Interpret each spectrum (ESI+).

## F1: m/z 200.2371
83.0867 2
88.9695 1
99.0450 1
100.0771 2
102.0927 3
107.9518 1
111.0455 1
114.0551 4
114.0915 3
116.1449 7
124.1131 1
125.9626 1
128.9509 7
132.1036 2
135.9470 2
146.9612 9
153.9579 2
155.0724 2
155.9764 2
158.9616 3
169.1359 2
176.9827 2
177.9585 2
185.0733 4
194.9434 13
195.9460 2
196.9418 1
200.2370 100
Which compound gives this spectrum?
Tentative composition C13H30N+. A better scan would help confirm this. Retention 69 s.

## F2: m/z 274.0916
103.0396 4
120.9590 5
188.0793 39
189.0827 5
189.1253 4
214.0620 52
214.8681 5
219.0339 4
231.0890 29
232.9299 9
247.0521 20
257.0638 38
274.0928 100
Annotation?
Tentative composition C10H13N5NaO3+. Another ion of the same compound would help confirm this. Retention 67 s.

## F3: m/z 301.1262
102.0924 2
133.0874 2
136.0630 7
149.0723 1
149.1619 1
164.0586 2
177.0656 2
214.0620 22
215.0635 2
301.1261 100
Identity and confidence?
C13H18N4NaO3+; most likely C13H18N4O3 as [M+Na]+. No structure assigned. Another ion of the same compound would help confirm this. Retention 67 s.
Annotated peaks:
- m/z 301.1261 precursor
- m/z 214.0620 C11H8N3O2+ (loss of C2H10NNaO)
- m/z 177.0656 C9H9N2O2+ (loss of C4H9N2NaO)
- m/z 149.0723 C8H9N2O+ (loss of C5H9N2NaO2)
- m/z 102.0924 C5H12NO+ (loss of C8H6N3NaO2)

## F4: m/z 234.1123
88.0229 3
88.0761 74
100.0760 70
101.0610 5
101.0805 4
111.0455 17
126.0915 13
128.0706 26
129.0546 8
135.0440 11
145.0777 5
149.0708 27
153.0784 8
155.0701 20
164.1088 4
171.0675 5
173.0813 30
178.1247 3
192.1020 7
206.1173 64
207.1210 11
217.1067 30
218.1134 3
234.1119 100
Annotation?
Tentative composition C13H16NO3+. Retention 62 s.
Annotated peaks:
- m/z 234.1119 precursor
- m/z 206.1173 C12H16NO2+ (loss of CO)
- m/z 192.1020 C11H14NO2+ (loss of C2H2O)
- m/z 164.1088 C10H14NO+ (loss of C3H2O2)
- m/z 135.0440 C8H7O2+ (loss of C5H9NO)
- m/z 129.0546 C6H9O3+ (loss of C7H7N)
- m/z 128.0706 C6H10NO2+ (loss of C7H6O)
- m/z 126.0915 C7H12NO+ (loss of C6H4O2)
- m/z 111.0455 C6H7O2+ (loss of C7H9NO)
- m/z 101.0610 C5H9O2+ (loss of C8H7NO)
- m/z 100.0760 C5H10NO+ (loss of C8H6O2)
- m/z 88.0761 C4H10NO+ (loss of C9H6O2)

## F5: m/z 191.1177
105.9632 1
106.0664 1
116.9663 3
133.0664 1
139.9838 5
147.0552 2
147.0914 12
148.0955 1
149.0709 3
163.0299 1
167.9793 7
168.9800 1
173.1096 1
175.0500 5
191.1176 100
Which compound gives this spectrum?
Tentative composition C11H15N2O+. A better scan would help confirm this. Retention 60 s.

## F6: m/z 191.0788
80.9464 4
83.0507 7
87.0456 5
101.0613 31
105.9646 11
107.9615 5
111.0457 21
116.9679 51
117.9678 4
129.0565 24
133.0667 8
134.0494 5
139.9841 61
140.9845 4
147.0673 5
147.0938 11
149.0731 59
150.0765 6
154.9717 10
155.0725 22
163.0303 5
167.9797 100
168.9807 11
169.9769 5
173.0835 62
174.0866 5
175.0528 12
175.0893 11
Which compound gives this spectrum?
Fragments with one fitting formula: 111.0457 C6H7O2+, 101.0613 C5H9O2+, 83.0507 C5H7O+. Retention 71 s.

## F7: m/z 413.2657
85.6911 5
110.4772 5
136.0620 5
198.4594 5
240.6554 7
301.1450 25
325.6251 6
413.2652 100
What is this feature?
Composition C24H38NaO4+; not identified further. A better scan would help confirm this. Retention 71 s.

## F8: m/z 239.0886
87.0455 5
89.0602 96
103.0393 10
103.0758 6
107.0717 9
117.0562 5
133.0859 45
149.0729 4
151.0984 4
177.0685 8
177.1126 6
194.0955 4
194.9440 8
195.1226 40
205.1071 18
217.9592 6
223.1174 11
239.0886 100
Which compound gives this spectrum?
Tentatively Lactone G (AA-DEG), O=C1CCCCC(=O)OCCOCCO1 (C10H16O5, [M+Na]+). Another ion of the same compound would help confirm this. Retention 62 s.
Annotated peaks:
- m/z 239.0886 precursor
- m/z 117.0562 C5H9O3+ (loss of C5H7NaO2)
- m/z 107.0717 C4H11O3+ (loss of C6H5NaO2)
- m/z 103.0758 C5H11O2+ (loss of C5H5NaO3)
- m/z 103.0393 C4H7O3+ (loss of C6H9NaO2)
- m/z 89.0602 C4H9O2+ (loss of C6H7NaO3)
- m/z 87.0455 C4H7O2+ (loss of C6H9NaO3)

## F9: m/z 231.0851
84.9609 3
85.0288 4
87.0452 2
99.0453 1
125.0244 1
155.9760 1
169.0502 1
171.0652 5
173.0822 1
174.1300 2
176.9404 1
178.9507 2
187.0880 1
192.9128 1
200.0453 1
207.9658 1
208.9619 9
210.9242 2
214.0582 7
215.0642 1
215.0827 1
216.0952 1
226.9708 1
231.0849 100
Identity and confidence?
C9H12N4NaO2+; most likely C9H12N4O2 as [M+Na]+. No structure assigned. A better scan would help confirm this. Retention 58 s.
Annotated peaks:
- m/z 231.0849 precursor
- m/z 214.0582 C9H9N3NaO2+ (loss of NH3)
- m/z 200.0453 C8H7N3NaO2+ (loss of CH5N)
- m/z 173.0822 C9H9N4+ (loss of H3NaO2)
- m/z 171.0652 C7H8N4Na+ (loss of C2H4O2)
- m/z 99.0453 C5H7O2+ (loss of C4H5N4Na)
- m/z 87.0452 C4H7O2+ (loss of C5H5N4Na)
- m/z 85.0288 C4H5O2+ (loss of C5H7N4Na)

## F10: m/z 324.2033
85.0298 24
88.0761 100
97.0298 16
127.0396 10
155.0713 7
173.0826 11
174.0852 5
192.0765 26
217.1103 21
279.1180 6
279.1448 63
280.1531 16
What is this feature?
Ranked ion formulas (unconfirmed): C14H30NO7+ 0.09. Neutral losses: C2H7N to 279.1448. Fragments with one fitting formula: 97.0298 C5H5O2+, 88.0761 C4H10NO+, 85.0298 C4H5O2+. Retention 67 s.

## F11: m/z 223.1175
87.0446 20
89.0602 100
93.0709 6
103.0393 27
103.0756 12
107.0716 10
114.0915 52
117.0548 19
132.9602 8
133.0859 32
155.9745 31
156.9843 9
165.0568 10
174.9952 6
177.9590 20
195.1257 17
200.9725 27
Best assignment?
[M+H]+ of C9H18O6; a weak lead is 2-[2-[2-(2-hydroxyethoxy)ethoxy]ethoxy]ethyl formate, O=COCCOCCOCCOCCO or something close to it. Retention 62 s.
Possible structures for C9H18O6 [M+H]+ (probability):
- 2-[2-[2-(2-hydroxyethoxy)ethoxy]ethoxy]ethyl formate, O=COCCOCCOCCOCCO, p=0.30
- other, p=0.70
Annotated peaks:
- m/z 117.0548 C5H9O3+ (loss of C4H10O3)
- m/z 107.0716 C4H11O3+ (loss of C5H8O3)
- m/z 103.0756 C5H11O2+ (loss of C4H8O4)
- m/z 103.0393 C4H7O3+ (loss of C5H12O3)
- m/z 93.0709 C7H9+ (loss of C2H10O6)
- m/z 89.0602 C4H9O2+ (loss of C5H10O4)
- m/z 87.0446 C4H7O2+ (loss of C5H12O4)

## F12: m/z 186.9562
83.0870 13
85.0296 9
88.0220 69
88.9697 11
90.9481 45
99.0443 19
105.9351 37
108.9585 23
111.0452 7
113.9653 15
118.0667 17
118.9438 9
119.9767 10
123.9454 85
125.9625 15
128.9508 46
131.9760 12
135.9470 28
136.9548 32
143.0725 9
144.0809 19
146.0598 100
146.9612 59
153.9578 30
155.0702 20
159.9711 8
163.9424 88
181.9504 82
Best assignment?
Likely inorganic or metal-containing ion. Retention 67 s.

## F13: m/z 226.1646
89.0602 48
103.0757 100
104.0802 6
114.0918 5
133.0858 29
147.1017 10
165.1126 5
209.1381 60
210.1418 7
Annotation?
Likely COCCOCCOCCOCCO (C9H20O5, [M+NH4]+). Likely class: Organooxygen compounds. Retention 70 s.
Possible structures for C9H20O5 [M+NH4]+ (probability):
- COCCOCCOCCOCCO, p=0.81
- other, p=0.19
Annotated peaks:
- m/z 209.1381 C9H21O5+ (loss of NH3)
- m/z 165.1126 C7H17O4+ (loss of C2H7NO)
- m/z 147.1017 C7H15O3+ (piece *CCOCCOCCOC)
- m/z 103.0757 C5H11O2+ (piece *CCOCCOC)
- m/z 89.0602 C4H9O2+ (loss of C5H15NO3)

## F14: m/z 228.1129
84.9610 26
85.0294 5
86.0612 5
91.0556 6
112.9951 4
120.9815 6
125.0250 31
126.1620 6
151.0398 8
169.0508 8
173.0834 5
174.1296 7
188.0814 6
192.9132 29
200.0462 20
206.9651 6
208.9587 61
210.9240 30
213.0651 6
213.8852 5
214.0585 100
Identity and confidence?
Tentative composition C11H15N3NaO+. Another ion of the same compound would help confirm this. Much of the strong signal is not assigned to this ion. Retention 59 s.

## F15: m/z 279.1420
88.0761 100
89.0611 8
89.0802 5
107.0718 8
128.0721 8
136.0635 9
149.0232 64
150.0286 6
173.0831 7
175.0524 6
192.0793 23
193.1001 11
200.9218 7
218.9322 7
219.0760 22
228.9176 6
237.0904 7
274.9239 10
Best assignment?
C13H19N4O3+; most likely C13H18N4O3 as [M+H]+. No structure assigned. Retention 63 s.
Annotated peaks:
- m/z 219.0760 C11H11N2O3+ (loss of C2H8N2)
- m/z 173.0831 C9H9N4+ (loss of C4H10O3)
- m/z 149.0232 C8H5O3+ (loss of C5H14N4)
- m/z 128.0721 C6H10NO2+ (loss of C7H9N3O)
- m/z 107.0718 C4H11O3+ (loss of C9H8N4)
- m/z 88.0761 C4H10NO+ (loss of C9H9N3O2)

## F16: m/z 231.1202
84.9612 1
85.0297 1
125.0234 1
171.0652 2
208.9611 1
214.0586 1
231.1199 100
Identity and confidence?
Tentative composition C9H20NaO5+. A better scan would help confirm this. Retention 66 s.

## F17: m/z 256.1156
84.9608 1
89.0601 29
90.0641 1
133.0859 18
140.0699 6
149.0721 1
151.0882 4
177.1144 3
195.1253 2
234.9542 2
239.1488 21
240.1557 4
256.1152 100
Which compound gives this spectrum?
C10H19NNaO5+; most likely C10H19NO5 as [M+Na]+. No structure assigned. A better scan would help confirm this. Retention 61 s.
Annotated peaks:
- m/z 256.1152 precursor
- m/z 89.0601 C4H9O2+ (loss of C6H10NNaO3)

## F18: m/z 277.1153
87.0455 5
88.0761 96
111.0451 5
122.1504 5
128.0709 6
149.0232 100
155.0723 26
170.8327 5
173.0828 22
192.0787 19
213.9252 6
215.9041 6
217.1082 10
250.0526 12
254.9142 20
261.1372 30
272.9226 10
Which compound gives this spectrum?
Ranked ion formulas (unconfirmed): C14H17N2O4+ 0.15. Fragments with one fitting formula: 88.0761 C4H10NO+. Retention 69 s.

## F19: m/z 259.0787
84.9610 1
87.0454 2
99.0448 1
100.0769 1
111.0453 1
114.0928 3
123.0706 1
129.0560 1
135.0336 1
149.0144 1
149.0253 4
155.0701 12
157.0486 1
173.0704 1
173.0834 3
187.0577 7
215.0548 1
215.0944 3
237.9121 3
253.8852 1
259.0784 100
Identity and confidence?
Tentative composition C9H16NaO7+. Another ion of the same compound would help confirm this. Retention 62 s.
Annotated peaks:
- m/z 259.0784 precursor
- m/z 187.0577 C6H12NaO5+ (loss of C3H4O2)
- m/z 129.0560 C6H9O3+ (loss of C3H7NaO4)
- m/z 111.0453 C6H7O2+ (loss of C3H9NaO5)
- m/z 99.0448 C5H7O2+ (loss of C4H9NaO5)
- m/z 87.0454 C4H7O2+ (loss of C5H9NaO5)

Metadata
Sample origin: Homo sapiens
Instrument: Q Exactive
Study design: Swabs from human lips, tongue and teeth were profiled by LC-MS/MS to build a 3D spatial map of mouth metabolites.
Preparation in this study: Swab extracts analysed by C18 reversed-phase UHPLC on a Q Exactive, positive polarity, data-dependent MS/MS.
Material: mouth swab
Method: C18 RP-UHPLC, Q Exactive, positive mode
Title: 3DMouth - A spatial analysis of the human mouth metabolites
